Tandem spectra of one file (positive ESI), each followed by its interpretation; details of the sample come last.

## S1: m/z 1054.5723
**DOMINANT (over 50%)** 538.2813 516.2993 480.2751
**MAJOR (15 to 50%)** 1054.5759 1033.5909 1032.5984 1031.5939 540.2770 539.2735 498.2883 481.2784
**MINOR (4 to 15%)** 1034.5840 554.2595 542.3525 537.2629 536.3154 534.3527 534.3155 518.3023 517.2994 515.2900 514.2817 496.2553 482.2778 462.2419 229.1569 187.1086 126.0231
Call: Ion formula C52H90N2NaO14S2+; adduct and structure open. What was isolated is the M+1 isotope of that ion. It comes off at 254 s.

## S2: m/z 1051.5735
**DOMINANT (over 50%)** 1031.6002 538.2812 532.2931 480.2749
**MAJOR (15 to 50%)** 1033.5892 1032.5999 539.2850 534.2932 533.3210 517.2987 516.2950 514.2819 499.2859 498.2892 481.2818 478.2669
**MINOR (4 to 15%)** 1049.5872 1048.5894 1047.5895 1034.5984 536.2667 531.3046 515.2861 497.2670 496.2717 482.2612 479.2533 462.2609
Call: Tentative composition C54H89N2O14P2+. This spectrum alone may not be enough to confirm it. Much of the strong signal is not assigned to this ion. It comes off at 255 s.

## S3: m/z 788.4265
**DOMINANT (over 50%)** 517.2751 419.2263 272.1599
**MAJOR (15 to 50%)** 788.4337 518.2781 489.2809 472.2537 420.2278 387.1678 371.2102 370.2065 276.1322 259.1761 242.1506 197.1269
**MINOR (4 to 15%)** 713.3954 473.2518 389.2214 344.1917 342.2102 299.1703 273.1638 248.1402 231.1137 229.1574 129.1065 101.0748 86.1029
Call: Tentative composition C37H58N9O10+. It comes off at 237 s.
Assigned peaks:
- 231.1137 C13H15N2O2+
- 242.1506 C11H20N3O3+
- 248.1402 C13H18N3O2+
- 259.1761 C11H23N4O3+
- 713.3954 C35H53N8O8+ loss of C2H5NO2
- 788.4337 precursor

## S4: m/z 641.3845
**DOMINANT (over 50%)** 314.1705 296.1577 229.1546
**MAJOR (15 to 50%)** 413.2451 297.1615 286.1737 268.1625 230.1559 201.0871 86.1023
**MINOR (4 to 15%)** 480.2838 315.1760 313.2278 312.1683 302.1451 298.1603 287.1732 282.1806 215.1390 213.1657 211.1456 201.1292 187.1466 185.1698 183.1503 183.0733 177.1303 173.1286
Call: Tentative composition C30H53N6O9+. It comes off at 255 s.
Assigned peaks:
- 173.1286 C8H17N2O2+
- 183.1503 C10H19N2O+
- 211.1456 C11H19N2O2+
- 215.1390 C10H19N2O3+
- 229.1546 C11H21N2O3+
- 268.1625 C8H22N5O5+
- 282.1806 C14H24N3O3+
- 286.1737 C8H24N5O6+
- 296.1577 C9H22N5O6+
- 312.1683 C13H22N5O4+
- 313.2278 C20H29N2O+
- 314.1705 C14H24N3O5+

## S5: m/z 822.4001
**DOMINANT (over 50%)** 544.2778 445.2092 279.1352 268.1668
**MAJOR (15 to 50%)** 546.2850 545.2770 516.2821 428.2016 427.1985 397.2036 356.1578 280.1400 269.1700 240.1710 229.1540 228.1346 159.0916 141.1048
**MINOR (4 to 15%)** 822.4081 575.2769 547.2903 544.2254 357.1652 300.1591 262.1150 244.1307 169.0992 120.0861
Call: Ion C41H56N7O11+, likely [M+H]+ of C41H55N7O11; structure open. Likely class: Carboxylic acids and derivatives. It comes off at 237 s.
Assigned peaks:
- 159.0916 C10H11N2+
- 228.1346 C10H18N3O3+
- 229.1540 C11H21N2O3+
- 240.1710 C12H22N3O2+
- 262.1150 C8H16N5O5+
- 268.1668 C13H22N3O3+
- 544.2254 C22H34N5O11+
- 822.4081 precursor

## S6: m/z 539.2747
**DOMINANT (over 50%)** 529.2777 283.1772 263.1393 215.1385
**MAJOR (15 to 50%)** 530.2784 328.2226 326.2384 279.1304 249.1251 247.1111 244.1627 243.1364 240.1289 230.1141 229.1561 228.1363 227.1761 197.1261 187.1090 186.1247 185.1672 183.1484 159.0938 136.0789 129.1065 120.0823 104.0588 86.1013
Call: No confident match or formula. It comes off at 235 s.

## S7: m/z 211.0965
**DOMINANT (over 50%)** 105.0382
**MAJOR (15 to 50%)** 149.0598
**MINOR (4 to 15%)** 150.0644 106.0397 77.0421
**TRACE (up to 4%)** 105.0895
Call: Ion formula C11H15O4+; adduct and structure open. A better scan would help confirm this. Much of the strong signal is not assigned to this ion. It comes off at 242 s.

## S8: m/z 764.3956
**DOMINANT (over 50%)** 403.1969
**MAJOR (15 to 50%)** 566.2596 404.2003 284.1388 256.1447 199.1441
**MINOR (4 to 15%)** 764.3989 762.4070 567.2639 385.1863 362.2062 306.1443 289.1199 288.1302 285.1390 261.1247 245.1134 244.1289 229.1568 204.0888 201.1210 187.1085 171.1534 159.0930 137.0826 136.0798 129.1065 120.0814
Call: [M+H]+ of C39H53N7O9; probably CC(C)C(N)C(=O)NC(C(=O)NC(Cc1ccc(O)cc1)C(=O)N1CCCC1C(=O)NC(Cc1c[nH]c2ccccc12)C(=O)NC(C(=O)O)C(C)O)C(C)C or a near isomer. Likely class: Polypeptides. It comes off at 238 s.
Assigned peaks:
- 120.0814 C8H10N+
- 159.0930 C10H11N2+
- 187.1085 C8H15N2O3+
- 199.1441 C10H19N2O2+
- 204.0888 C9H10N5O+
- 244.1289 C10H18N3O4+
- 256.1447 C15H18N3O+
- 261.1247 C14H17N2O3+
- 284.1388 C16H18N3O2+
- 764.3989 precursor
Possible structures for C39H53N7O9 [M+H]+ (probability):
- CC(C)C(N)C(=O)NC(C(=O)NC(Cc1ccc(O)cc1)C(=O)N1CCCC1C(=O)NC(Cc1c[nH]c2ccccc12)C(=O)NC(C(=O)O)C(C)O)C(C)C, p=0.71
- not listed, p=0.29

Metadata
Organism or sample type: Mus musculus
Acquired on: maXis 4G
Extract: methanol-water (7:3)
Treatment: taurocholic acid gavage
Material: duodenum
Study: Bile acids gavage experiment
Repository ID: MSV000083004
